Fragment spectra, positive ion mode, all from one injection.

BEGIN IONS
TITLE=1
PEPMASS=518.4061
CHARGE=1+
55.0546 6 C4H7+
57.0703 16 C4H9+
67.0544 7 C5H7+
69.0700 4 C5H9+
71.0857 14 C5H11+
81.0698 11 C6H9+
83.0855 15 C6H11+
85.1011 9 C6H13+
89.0597 7
95.0854 11 C7H11+
97.1010 35 C7H13+
107.0855 7 C8H11+
109.1010 8 C8H13+
125.0961 47
126.0998 4
135.0805 5 C9H11O+
153.0908 5 C9H13O2+
171.1013 10 C9H15O3+
189.1120 47 C9H17O4+
190.1157 5
227.1274 100 C12H19O4+
228.1308 15
245.1377 45 C12H21O5+
246.1407 7
313.2725 49 C19H37O3+
314.2758 13
483.3677 56 C28H51O6+ (loss of H2O + NH3)
484.3714 21
END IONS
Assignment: Ion formula probably C28H56NO7+. RT = 5.7 min

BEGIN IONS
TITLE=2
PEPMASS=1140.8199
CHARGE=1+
57.0703 17 C4H9+
69.0700 3
71.0857 20 C5H11+
73.0291 2
73.0649 13 C4H9O+
83.0855 5 C6H11+
85.1011 15 C6H13+
87.0440 21 C4H7O2+
89.0596 100 C4H9O2+
90.0638 3
97.1011 6 C7H13+
107.0709 2
111.1178 3
113.0605 2
117.0910 13 C6H13O2+
131.0701 6 C6H11O3+
133.0859 48 C6H13O3+
161.1189 3
175.0992 3
177.1121 15 C8H17O4+
221.1412 2
313.3120 2
447.3465 6 C28H47O4+
END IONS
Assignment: [M+NH4]+ of C56H114O21; a weak lead is Polyethylene glycol cetyl ether, CCCCCCCCCCCCCCCCOCCOCCOCCOCCOCCOCCOCCOCCOCCOCCOCCOCCOCCOCCOCCOCCOCCOCCOCCOCCO or something close to it. RT = 5.7 min.
Ranked candidates for C56H114O21 [M+NH4]+: Polyethylene glycol cetyl ether, CCCCCCCCCCCCCCCCOCCOCCOCCOCCOCCOCCOCCOCCOCCOCCOCCOCCOCCOCCOCCOCCOCCOCCOCCOCCO (0.37) | none of these (0.63)

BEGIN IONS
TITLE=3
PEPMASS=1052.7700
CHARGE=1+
57.0703 21 C4H9+
69.0707 3
71.0857 24 C5H11+
73.0292 3
73.0649 12 C4H9O+
83.0856 4 C6H11+
85.1012 16 C6H13+
87.0440 20 C4H7O2+
89.0596 100 C4H9O2+
90.0629 4
97.1010 6 C7H13+
99.1176 2
107.0701 4
111.1167 3
113.0608 2
117.0910 13 C6H13O2+
131.0702 5 C6H11O3+
133.0859 52 C6H13O3+
134.0889 3
161.1192 2
175.0966 3
177.1120 17 C8H17O4+
221.1415 3
313.3148 2
447.3461 6 C28H47O4+
448.3576 2
END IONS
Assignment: [M+NH4]+ of C52H106O19; a weak lead is CCCCCCCCCCCCCCCCOCCOCCOCCOCCOCCOCCOCCOCCOCCOCCOCCOCCOCCOCCOCCOCCOCCOCCO or something close to it. RT = 5.8 min.
Ranked candidates for C52H106O19 [M+NH4]+: CCCCCCCCCCCCCCCCOCCOCCOCCOCCOCCOCCOCCOCCOCCOCCOCCOCCOCCOCCOCCOCCOCCOCCO (0.66) | none of these (0.34)

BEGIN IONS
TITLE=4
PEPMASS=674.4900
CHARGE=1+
57.0703 18 C4H9+
67.0545 14 C5H7+
69.0701 15 C5H9+
71.0857 18 C5H11+
81.0699 18 C6H9+
83.0855 55 C6H11+
95.0854 21 C7H11+
97.1010 44 C7H13+
107.0866 15 C8H11+
109.1011 14 C8H13+
111.0804 41 C7H11O+
125.0960 57
139.0770 14
157.0856 25 C8H13O3+
175.0965 45 C8H15O4+
189.1122 48 C9H17O4+
213.1120 95 C11H17O4+
227.1274 100 C12H19O4+
228.1311 15
313.2721 19 C19H37O3+
383.2058 73
384.2099 19
401.2161 58 C20H33O8+
402.2282 15
469.3517 33 C27H49O6+
483.3673 35 C28H51O6+ (loss of C8H17NO4)
484.3707 16
639.4477 24 C36H63O9+ (loss of H2O + NH3)
END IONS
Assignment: Ion formula probably C36H68NO10+. RT = 5.8 min

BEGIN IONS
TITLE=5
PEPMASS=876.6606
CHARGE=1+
57.0703 24 C4H9+
69.0701 4
71.0857 23 C5H11+
73.0649 11 C4H9O+
83.0855 5 C6H11+
85.1011 18 C6H13+
87.0440 14 C4H7O2+
89.0596 100 C4H9O2+
90.0629 4
97.1011 7 C7H13+
99.1166 2
111.1168 4
117.0910 9 C6H13O2+
131.0702 3
133.0859 46 C6H13O3+
134.0891 3
177.1120 12 C8H17O4+
221.1379 2
447.3471 3
END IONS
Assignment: [M+NH4]+ of C44H90O15; a weak lead is CCCCCCCCCCCCCCCCOCCOCCOCCOCCOCCOCCOCCOCCOCCOCCOCCOCCOCCOCCO or something close to it. RT = 5.8 min.
Ranked candidates for C44H90O15 [M+NH4]+: CCCCCCCCCCCCCCCCOCCOCCOCCOCCOCCOCCOCCOCCOCCOCCOCCOCCOCCOCCO (0.60) | none of these (0.40)

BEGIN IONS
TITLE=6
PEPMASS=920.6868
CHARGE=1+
57.0703 20 C4H9+
69.0701 3
71.0857 22 C5H11+
73.0649 11 C4H9O+
83.0856 5 C6H11+
85.1011 17 C6H13+
87.0440 15 C4H7O2+
89.0596 100 C4H9O2+
90.0630 4
97.1011 7 C7H13+
99.1166 2
107.0700 2
111.1167 3
117.0910 12 C6H13O2+
131.0704 4 C6H11O3+
133.0859 53 C6H13O3+
134.0894 3
161.1173 2
175.0967 3
177.1120 16 C8H17O4+
221.1379 3
313.3089 3
447.3468 5 C28H47O4+
END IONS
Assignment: Likely CCCCCCCCCCCCCCCCOCCOCCOCCOCCOCCOCCOCCOCCOCCOCCOCCOCCOCCOCCOCCO or a close isomer (C46H94O16, [M+NH4]+). RT = 5.8 min.
Ranked candidates for C46H94O16 [M+NH4]+: CCCCCCCCCCCCCCCCOCCOCCOCCOCCOCCOCCOCCOCCOCCOCCOCCOCCOCCOCCOCCO (0.72) | none of these (0.28)

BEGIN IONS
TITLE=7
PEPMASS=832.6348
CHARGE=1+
57.0703 23 C4H9+
69.0701 4 C5H9+
71.0857 26 C5H11+
73.0649 10 C4H9O+
83.0854 5 C6H11+
85.1012 18 C6H13+
87.0440 11 C4H7O2+
89.0596 100 C4H9O2+
90.0638 4
97.1011 8 C7H13+
99.1176 3
111.1168 4
117.0909 10 C6H13O2+
125.1337 2
131.0703 3
133.0859 50 C6H13O3+
134.0906 2
161.1191 2
177.1120 13 C8H17O4+
221.1415 3
313.3085 3
447.3556 3
END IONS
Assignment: [M+NH4]+ of C42H86O14; a weak lead is CCCCCCCCCCCCCCCCOCCOCCOCCOCCOCCOCCOCCOCCOCCOCCOCCOCCOCCO or something close to it. Likely class: Organooxygen compounds. RT = 5.8 min.
Ranked candidates for C42H86O14 [M+NH4]+: CCCCCCCCCCCCCCCCOCCOCCOCCOCCOCCOCCOCCOCCOCCOCCOCCOCCOCCO (0.56) | none of these (0.44)

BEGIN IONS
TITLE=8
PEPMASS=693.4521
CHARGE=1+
55.0549 5 C4H7+
57.0702 12 C4H9+
69.0705 4 C5H9+
71.0856 8 C5H11+
81.0704 3 C6H9+
83.0862 6 C6H11+
85.1019 6 C6H13+
89.0596 15
95.0500 3 C6H7O+
95.0863 6 C7H11+
97.1012 12 C7H13+
107.0864 5 C8H11+
109.1020 2 C8H13+
125.0959 19
133.0872 5
189.1125 9 C9H17O4+
193.0862 2 C11H13O3+
197.0795 2
211.0940 40 C9H16NaO4+
212.1001 3
227.1272 18 C12H19O4+
249.1127 6 C14H17O4+
311.2973 2
437.2145 15 C21H34NaO8+
438.2235 3
505.3497 23
506.3535 11
693.4535 100 C37H66NaO10+ precursor
END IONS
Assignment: Ion formula probably C37H66NaO10+. RT = 5.8 min

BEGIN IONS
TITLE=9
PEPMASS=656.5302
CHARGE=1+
57.0702 21 C4H9+
69.0700 3
71.0857 22 C5H11+
73.0649 8 C4H9O+
83.0854 6 C6H11+
85.1011 18 C6H13+
87.0439 7 C4H7O2+
89.0596 100
90.0628 4
97.1010 7 C7H13+
99.1168 3
111.1167 4
117.0909 7 C6H13O2+
131.0699 2
133.0858 49
134.0894 4
177.1119 14
221.1380 2
313.3078 3
447.3478 3
END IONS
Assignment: Likely CCCCCCCCCCCCCCCCOCCOCCOCCOCCOCCOCCOCCOCCOCCO or a close isomer (C34H70O10, [M+NH4]+). Likely class: Organooxygen compounds. RT = 5.8 min.
Ranked candidates for C34H70O10 [M+NH4]+: CCCCCCCCCCCCCCCCOCCOCCOCCOCCOCCOCCOCCOCCOCCO (0.71) | none of these (0.29)

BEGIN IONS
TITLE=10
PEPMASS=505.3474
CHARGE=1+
57.0707 2 C4H9+
69.0704 1 C5H9+
71.0863 2 C5H11+
73.0291 2 C3H5O2+
73.0653 1 C4H9O+
81.0704 1 C6H9+
83.0861 2 C6H11+
85.1018 2 C6H13+
89.0596 10
95.0862 1 C7H11+
97.1019 1 C7H13+
109.1021 1 C8H13+
133.0861 4
177.1138 1
189.0933 1
223.1301 7 C11H20NaO3+
249.1130 2 C14H17O4+
251.1269 1
414.1966 1
447.3503 1
465.3385 1
505.3487 100 C28H50NaO6+ precursor
END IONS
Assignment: Ion C28H50NaO6+, likely [M+Na]+ of C28H50O6; structure open. This scan alone may not settle the call. RT = 5.8 min

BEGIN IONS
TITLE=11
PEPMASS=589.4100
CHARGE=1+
57.0706 5 C4H9+
71.0860 4 C5H11+
81.0704 2 C6H9+
83.0499 1 C5H7O+
85.1019 2 C6H13+
89.0603 8
95.0497 2 C6H7O+
99.0453 1
109.1022 1 C8H13+
125.0972 2
133.0869 4
149.0968 2 C10H13O+
165.0922 2 C10H13O2+
207.1386 1 C13H19O2+
233.1184 7 C14H17O3+
261.1494 6 C16H21O3+
291.1946 3
300.0662 2
317.1740 1
333.1666 33 C17H26NaO5+
334.1761 5
335.1872 2 C19H27O5+
385.1838 2
387.2538 2
449.3231 13
450.3362 2
557.8929 2
589.4055 100 C33H58NaO7+ precursor
END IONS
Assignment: Ion formula probably C33H58NaO7+. This scan alone may not settle the call. RT = 5.8 min

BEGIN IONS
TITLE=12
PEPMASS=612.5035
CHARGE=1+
57.0702 21 C4H9+
69.0700 4
71.0857 24 C5H11+
73.0649 7 C4H9O+
81.0706 3
83.0863 5 C6H11+
85.1011 20 C6H13+
87.0440 6 C4H7O2+
89.0596 100
90.0630 4
95.0863 2
97.1011 8 C7H13+
99.1167 3
107.0705 3
111.1167 4 C8H15+
117.0910 5 C6H13O2+
133.0859 56
134.0894 4
177.1120 19
221.1413 3
313.3096 5 C20H41O2+
357.3411 2
371.2286 3
447.3463 6
595.4769 5 C32H67O9+ (loss of NH3)
END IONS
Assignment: [M+NH4]+ of C32H66O9; a weak lead is CCCCCCCCCCCCOCCOCCOCCOCCOCCOCCOCCOCCOCCCC or something close to it. RT = 5.8 min.
Ranked candidates for C32H66O9 [M+NH4]+: CCCCCCCCCCCCOCCOCCOCCOCCOCCOCCOCCOCCOCCCC (0.63) | CCCCCCCCCCCCCCCCOCCOCCOCCOCCOCCOCCOCCOCCO (0.04) | none of these (0.33)

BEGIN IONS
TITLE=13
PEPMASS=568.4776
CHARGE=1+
57.0703 24 C4H9+
69.0700 4
71.0857 25 C5H11+
73.0292 2
73.0649 7 C4H9O+
83.0855 5 C6H11+
85.1011 20 C6H13+
87.0440 5 C4H7O2+
89.0596 100
90.0630 4
97.1011 7 C7H13+
99.1166 3
107.0704 3
111.1171 4
117.0909 5 C6H13O2+
133.0859 52
134.0908 4
137.0979 3
177.1121 16
221.1413 2
313.3149 2
327.2065 6
357.3414 2
447.3477 6
551.4518 5 C30H63O8+ (loss of NH3)
552.4508 2
END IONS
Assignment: [M+NH4]+ of C30H62O8; a weak lead is CCCCCCCCCCCCCCCCOCCOCCOCCOCCOCCOCCOCCO or something close to it. Likely class: Organooxygen compounds. RT = 5.8 min.
Ranked candidates for C30H62O8 [M+NH4]+: CCCCCCCCCCCCCCCCOCCOCCOCCOCCOCCOCCOCCO (0.65) | none of these (0.35)

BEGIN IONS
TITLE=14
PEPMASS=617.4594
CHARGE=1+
57.0704 8 C4H9+
67.0547 3 C5H7+
71.0857 14 C5H11+
73.0285 18 C3H5O2+
81.0702 8 C6H9+
83.0859 12 C6H11+
85.1012 4 C6H13+
89.0597 17
95.0858 10 C7H11+
97.0653 3 C6H9O+
97.1016 7 C7H13+
107.0854 3 C8H11+
109.0652 3 C7H9O+
109.1014 4 C8H13+
111.0808 4 C7H11O+
121.0651 3 C8H9O+
125.0968 3
133.0865 12
191.1075 4 C12H15O2+
291.2332 4 C19H31O2+
313.2740 4 C19H37O3+
317.1733 9
319.1885 4
347.2210 7
361.2013 8
447.3504 4
449.3279 8
617.4568 100 C32H66NaO9+ precursor
END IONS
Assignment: Ion formula probably C32H66NaO9+. This ion alone may not settle the call. RT = 5.8 min

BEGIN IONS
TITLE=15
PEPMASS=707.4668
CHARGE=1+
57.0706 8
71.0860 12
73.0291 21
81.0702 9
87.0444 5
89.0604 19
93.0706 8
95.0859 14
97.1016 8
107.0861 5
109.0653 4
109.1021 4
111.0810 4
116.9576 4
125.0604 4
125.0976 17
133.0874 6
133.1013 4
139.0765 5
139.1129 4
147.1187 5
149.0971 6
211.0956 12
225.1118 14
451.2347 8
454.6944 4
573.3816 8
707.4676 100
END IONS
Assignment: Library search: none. No confident formula. Fragments with one fitting formula: 149.0971 C10H13O+, 139.1129 C9H15O+, 139.0765 C8H11O2+, 133.1013 C10H13+, 125.0604 C7H9O2+, 109.1021 C8H13+, 107.0861 C8H11+, 97.1016 C7H13+, 95.0859 C7H11+, 93.0706 C7H9+, 89.0604 C4H9O2+, 87.0444 C4H7O2+, 81.0702 C6H9+, 73.0291 C3H5O2+, 71.0860 C5H11+, 57.0706 C4H9+. Often a marker: 89.0604 (polyethylene glycol unit); isomers are possible. RT = 5.8 min

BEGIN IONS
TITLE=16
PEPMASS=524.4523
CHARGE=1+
57.0703 26 C4H9+
69.0707 5 C5H9+
71.0857 26 C5H11+
73.0292 4
73.0650 6 C4H9O+
81.0705 4
83.0854 5 C6H11+
85.1011 18 C6H13+
87.0439 5 C4H7O2+
89.0596 100
90.0629 5
97.1010 7 C7H13+
107.0713 3
111.1180 3
117.0922 3
133.0859 45
134.0908 3
177.1116 13
209.1201 3
283.1743 10 C12H27O7+
447.3466 5
483.3441 5
507.4249 5 C28H59O7+ (loss of NH3)
END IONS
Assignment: [M+NH4]+ of C28H58O7; a weak lead is CCCCCCCCCCCCCCCCOCCOCCOCCOCCOCCOCCO or something close to it. Likely class: Organooxygen compounds. RT = 5.8 min.
Ranked candidates for C28H58O7 [M+NH4]+: CCCCCCCCCCCCCCCCOCCOCCOCCOCCOCCOCCO (0.65) | none of these (0.35)

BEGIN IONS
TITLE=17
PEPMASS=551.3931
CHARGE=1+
55.0550 1 C4H7+
57.0703 3 C4H9+
69.0707 3 C5H9+
71.0857 3 C5H11+
81.0700 2 C6H9+
83.0855 3 C6H11+
85.1011 2 C6H13+
87.0445 1
89.0596 16
90.0638 1
95.0855 2 C7H11+
97.1011 4 C7H13+
109.1022 1 C8H13+
111.1168 2 C8H15+
125.0974 1
133.0859 8
177.1147 2
211.0940 9 C9H16NaO4+
212.0995 1
267.1193 2 C12H20NaO5+
283.1787 1
341.3111 2
385.1776 2
413.3321 1
447.3563 1
533.4506 1
551.3914 100 C30H56NaO7+ precursor
END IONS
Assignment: Ion formula probably C30H56NaO7+. RT = 5.8 min

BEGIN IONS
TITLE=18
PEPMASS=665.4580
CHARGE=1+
57.0702 7 C4H9+
59.0495 9 C3H7O+
69.0706 3 C5H9+
71.0856 7 C5H11+
81.0698 5 C6H9+
83.0856 5 C6H11+
85.1011 4 C6H13+
87.0438 3 C4H7O2+
89.0596 13
95.0854 5 C7H11+
97.1011 9 C7H13+
107.0865 3 C8H11+
109.1023 3 C8H13+
117.0908 4 C6H13O2+
125.0961 8
133.0860 7
177.1143 3
183.0995 5 C8H16NaO3+
189.1118 3 C9H17O4+
211.0938 14 C9H16NaO4+
227.1273 6 C12H19O4+
313.2743 3 C19H37O3+
353.1924 12
409.2170 12 C20H34NaO7+
410.2290 3
477.3536 9
505.3484 6 C28H50NaO6+ (loss of C8H16O3)
665.4591 100 C36H66NaO9+ precursor
END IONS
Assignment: Ion formula probably C36H66NaO9+. RT = 5.8 min

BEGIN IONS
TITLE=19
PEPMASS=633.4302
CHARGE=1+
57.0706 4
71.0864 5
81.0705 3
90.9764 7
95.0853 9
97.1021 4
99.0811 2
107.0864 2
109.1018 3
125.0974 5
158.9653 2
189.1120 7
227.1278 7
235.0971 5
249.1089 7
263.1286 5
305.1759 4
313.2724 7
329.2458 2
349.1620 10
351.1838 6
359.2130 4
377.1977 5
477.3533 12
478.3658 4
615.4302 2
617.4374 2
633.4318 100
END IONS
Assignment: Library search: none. No confident formula. Fragments with one fitting formula: 109.1018 C8H13+, 107.0864 C8H11+, 99.0811 C6H11O+, 97.1021 C7H13+, 95.0853 C7H11+, 81.0705 C6H9+, 71.0864 C5H11+, 57.0706 C4H9+. RT = 5.8 min

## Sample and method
Source: Homo sapiens
Acquired on: Q Exactive
Preparation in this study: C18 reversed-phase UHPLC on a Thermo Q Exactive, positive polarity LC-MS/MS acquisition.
Material: feces
Method: C18 RP-UHPLC, positive mode, Q Exactive
Dataset: ONR HumanStudy
MassIVE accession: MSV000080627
